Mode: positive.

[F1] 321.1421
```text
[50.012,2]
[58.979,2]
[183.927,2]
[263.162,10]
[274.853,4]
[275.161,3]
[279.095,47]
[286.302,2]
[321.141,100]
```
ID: Neutral losses: C3H6 to 279.095. Tentative formulas, best first: C20H21N2S+ (score 0.12, explains 32%). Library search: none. Observed at 424 s.

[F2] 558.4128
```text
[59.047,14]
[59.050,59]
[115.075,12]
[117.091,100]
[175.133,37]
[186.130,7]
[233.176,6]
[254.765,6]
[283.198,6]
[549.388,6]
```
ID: No formula scored well. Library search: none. Observed at 467 s.

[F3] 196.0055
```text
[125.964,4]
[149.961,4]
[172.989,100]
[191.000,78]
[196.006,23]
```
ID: Probably not a sample metabolite as such: iron adduct ion, FeC7H10NO2+. Observed at 478 s.

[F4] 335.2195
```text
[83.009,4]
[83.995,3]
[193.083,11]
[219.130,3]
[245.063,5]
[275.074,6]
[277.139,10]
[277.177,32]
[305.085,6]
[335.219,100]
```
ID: Best ion formula, uncertain: C18H32NaO4+. This ion alone may not settle the call. Observed at 484 s.

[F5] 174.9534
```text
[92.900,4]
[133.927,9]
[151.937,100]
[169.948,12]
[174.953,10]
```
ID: Likely inorganic or metal-containing ion. Observed at 505 s.

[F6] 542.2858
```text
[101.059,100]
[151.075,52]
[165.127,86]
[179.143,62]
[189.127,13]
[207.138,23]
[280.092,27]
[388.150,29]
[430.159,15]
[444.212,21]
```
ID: Tentative formulas, best first: C29H40N3O7+ (score 0.49, explains 92%). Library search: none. Observed at 512 s.

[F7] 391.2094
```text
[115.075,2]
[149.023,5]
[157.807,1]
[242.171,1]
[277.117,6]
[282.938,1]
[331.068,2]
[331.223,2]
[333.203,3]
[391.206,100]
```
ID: No formula scored well. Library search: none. Observed at 546 s.

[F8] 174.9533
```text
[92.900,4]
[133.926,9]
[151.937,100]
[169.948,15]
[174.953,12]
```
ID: Likely inorganic or metal-containing ion. Observed at 585 s.

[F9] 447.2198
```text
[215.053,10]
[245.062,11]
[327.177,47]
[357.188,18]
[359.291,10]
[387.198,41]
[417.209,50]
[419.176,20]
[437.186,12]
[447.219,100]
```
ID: Neutral losses: CH2O to 417.209, C2H4O2 to 387.198. Tentative formulas, best first: C25H35O5S+ (score 0.24, explains 59%); C19H36NaO10+ (score 0.21, explains 59%). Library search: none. Observed at 587 s.

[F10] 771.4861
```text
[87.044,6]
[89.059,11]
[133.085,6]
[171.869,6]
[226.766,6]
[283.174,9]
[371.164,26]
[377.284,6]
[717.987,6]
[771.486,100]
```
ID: [M+Na]+ of C39H72O13; a weak lead is CCCCCCCCCc1ccc(OCCOCCOCCOCCOCCOCCOCCOCCOCCOCCOCCOCCO)cc1 or something close to it. This ion alone may not settle the call. Observed at 591 s.

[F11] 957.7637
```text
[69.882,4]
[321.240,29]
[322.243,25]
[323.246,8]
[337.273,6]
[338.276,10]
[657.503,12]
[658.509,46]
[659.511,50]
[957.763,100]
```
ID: Best ion formula, uncertain: C57H104NaO9+. The selected precursor is its M+2 isotope peak. Observed at 701 s.

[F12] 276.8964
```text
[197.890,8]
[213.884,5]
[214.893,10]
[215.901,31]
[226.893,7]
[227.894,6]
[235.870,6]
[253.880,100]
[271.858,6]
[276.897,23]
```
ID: Likely inorganic or metal-containing ion. Observed at 858 s.

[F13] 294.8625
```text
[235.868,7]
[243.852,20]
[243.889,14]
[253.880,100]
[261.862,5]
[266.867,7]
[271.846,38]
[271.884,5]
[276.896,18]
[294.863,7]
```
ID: Likely inorganic or metal-containing ion. Observed at 867 s.

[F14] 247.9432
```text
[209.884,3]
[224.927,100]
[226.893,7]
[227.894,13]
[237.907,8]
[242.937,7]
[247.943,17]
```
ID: Likely inorganic or metal-containing ion. Observed at 882 s.

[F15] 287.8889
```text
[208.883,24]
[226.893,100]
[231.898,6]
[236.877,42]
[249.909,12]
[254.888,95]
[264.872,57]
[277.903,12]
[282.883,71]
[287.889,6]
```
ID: Likely inorganic or metal-containing ion. Observed at 889 s.

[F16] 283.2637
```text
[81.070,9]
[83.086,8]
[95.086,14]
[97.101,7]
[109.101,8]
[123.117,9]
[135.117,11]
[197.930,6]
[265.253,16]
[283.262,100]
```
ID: Neutral losses: H2O to 265.253. Fragment formulas: 135.117 C10H15+, 123.117 C9H15+, 109.101 C8H13+, 95.086 C7H11+, 83.086 C6H11+, 81.070 C6H9+. Ion C18H35O2+, likely [M+H]+ of C18H34O2; structure open. Observed at 902 s.

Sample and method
MS platform: LTQ Orbitrap Elite
Study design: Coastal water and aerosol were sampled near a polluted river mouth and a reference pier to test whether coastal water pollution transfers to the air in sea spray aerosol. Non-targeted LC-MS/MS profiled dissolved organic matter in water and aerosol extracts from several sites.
Run type: blank
Method: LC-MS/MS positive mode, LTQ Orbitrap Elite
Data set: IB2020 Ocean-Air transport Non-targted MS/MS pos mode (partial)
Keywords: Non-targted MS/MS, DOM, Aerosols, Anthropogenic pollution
